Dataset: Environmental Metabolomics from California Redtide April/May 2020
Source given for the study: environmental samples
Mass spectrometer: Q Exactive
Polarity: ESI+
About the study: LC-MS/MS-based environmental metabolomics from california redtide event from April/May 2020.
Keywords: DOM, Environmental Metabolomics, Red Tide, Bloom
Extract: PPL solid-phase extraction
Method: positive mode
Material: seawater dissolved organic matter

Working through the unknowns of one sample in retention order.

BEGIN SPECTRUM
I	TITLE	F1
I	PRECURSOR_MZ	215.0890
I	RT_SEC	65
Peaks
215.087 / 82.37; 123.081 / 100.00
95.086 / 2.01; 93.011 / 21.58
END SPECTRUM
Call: Formula candidates: C8H16NaO5+ (64% of fragment height). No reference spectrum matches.

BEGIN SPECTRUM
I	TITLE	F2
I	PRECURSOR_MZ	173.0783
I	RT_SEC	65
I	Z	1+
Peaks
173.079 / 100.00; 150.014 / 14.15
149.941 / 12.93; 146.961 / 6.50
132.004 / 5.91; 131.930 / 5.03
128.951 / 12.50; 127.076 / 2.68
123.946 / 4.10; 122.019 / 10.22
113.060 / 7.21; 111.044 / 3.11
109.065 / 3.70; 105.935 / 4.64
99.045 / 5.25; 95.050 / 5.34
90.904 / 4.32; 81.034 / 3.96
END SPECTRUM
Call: Ion formula probably C6H14NaO4+. A better scan would help confirm this.

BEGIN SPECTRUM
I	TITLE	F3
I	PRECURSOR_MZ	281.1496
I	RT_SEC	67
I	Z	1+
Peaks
266.102 / 7.01; 265.157 / 5.09
265.118 / 12.98 C13H17N2O4+; 242.100 / 8.47
215.089 / 10.25; 177.113 / 5.87
177.091 / 5.17 C11H13O2+; 133.086 / 42.99
125.096 / 5.49 C8H13O+; 123.081 / 17.86
113.060 / 6.48 C6H9O2+; 111.044 / 45.53 C6H7O2+
107.086 / 5.06 C8H11+; 89.060 / 100.00
87.045 / 6.36 C4H7O2+; 85.066 / 5.73 C5H9O+
83.050 / 6.18 C5H7O+; 81.071 / 5.51 C6H9+
END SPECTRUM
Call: C14H21N2O4+; most likely C14H20N2O4 as [M+H]+. No structure assigned. Likely class: Carboxylic acids and derivatives. A better scan would help confirm this.
Candidates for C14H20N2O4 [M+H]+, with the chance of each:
2-(5-aminopentanoylamino)-3-(4-hydroxyphenyl)propanoic acid, NCCCCC(=O)NC(Cc1ccc(O)cc1)C(=O)O 0.23
Val-Tyr, CC(C)C(N)C(=O)NC(Cc1ccc(O)cc1)C(=O)O 0.04
none of these 0.73

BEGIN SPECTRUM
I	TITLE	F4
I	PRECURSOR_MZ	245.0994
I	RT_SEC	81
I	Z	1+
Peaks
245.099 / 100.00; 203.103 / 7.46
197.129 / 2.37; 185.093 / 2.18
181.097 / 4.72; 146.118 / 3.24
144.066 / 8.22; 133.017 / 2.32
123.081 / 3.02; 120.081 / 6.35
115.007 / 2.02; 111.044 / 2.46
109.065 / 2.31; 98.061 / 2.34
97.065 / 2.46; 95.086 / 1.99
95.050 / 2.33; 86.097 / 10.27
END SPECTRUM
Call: Small ions: 120.081 C8H10N+, 109.065 C7H9O+, 98.061 C5H8NO+, 95.086 C7H11+, 95.050 C6H7O+. Possible markers: 120.081 (phenylalanine immonium). No confident formula. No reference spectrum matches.

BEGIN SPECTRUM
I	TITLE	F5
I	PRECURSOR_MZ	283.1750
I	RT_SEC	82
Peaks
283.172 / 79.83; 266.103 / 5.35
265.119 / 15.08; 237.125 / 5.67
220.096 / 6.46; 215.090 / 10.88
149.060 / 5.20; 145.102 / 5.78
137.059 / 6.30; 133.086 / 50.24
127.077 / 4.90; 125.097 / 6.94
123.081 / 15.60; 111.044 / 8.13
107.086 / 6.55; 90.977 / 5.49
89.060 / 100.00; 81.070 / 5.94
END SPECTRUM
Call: Formula candidates: C12H27O7+ (63% of fragment height). If right, neutral C12H26O7, [M+H]+. If C12H27O7+: assigned ions: 149.060 C9H9O2+, 145.102 C11H13+, 137.059 C8H9O2+, 127.077 C7H11O2+, 125.097 C8H13O+, 111.044 C6H7O2+, 107.086 C8H11+, 89.060 C4H9O2+, 81.070 C6H9+. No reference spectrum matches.

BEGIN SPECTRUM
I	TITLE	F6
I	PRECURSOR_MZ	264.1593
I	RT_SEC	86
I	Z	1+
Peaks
264.160 / 100.00 precursor; 246.149 / 3.18 C15H20NO2+
246.111 / 5.46; 232.117 / 4.03
218.119 / 1.58 C13H16NO2+; 214.107 / 2.08
196.097 / 2.78 C10H14NO3+; 169.087 / 2.22 C9H13O3+
169.050 / 1.83; 137.023 / 1.36 C7H5O3+
128.071 / 2.03 C6H10NO2+; 127.040 / 1.31 C6H7O3+
111.044 / 2.52 C6H7O2+; 110.060 / 1.17 C6H8NO+
104.071 / 1.16 C4H10NO2+; 95.050 / 1.18 C6H7O+
85.029 / 1.74 C4H5O2+; 83.050 / 2.27 C5H7O+
END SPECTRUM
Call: C15H22NO3+; most likely C15H21NO3 as [M+H]+. No structure assigned.

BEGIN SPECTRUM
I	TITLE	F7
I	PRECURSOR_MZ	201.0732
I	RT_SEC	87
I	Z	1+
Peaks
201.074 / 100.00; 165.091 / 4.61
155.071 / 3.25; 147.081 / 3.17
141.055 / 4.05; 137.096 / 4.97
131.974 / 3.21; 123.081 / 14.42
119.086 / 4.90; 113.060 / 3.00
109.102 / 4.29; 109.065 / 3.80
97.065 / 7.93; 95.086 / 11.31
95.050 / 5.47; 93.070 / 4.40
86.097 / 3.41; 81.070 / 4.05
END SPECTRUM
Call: No confident formula. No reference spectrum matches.

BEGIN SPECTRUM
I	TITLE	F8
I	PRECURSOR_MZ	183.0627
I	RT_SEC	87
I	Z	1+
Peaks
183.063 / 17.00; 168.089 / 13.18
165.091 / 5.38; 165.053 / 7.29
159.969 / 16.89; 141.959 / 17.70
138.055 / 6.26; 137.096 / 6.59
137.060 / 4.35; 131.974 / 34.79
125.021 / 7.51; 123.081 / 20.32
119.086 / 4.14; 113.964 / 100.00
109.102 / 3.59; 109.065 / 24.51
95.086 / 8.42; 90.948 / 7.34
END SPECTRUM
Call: C7H12NaO4+; most likely C7H12O4 as [M+Na]+. No structure assigned. Much of the strong signal is not assigned to this ion.
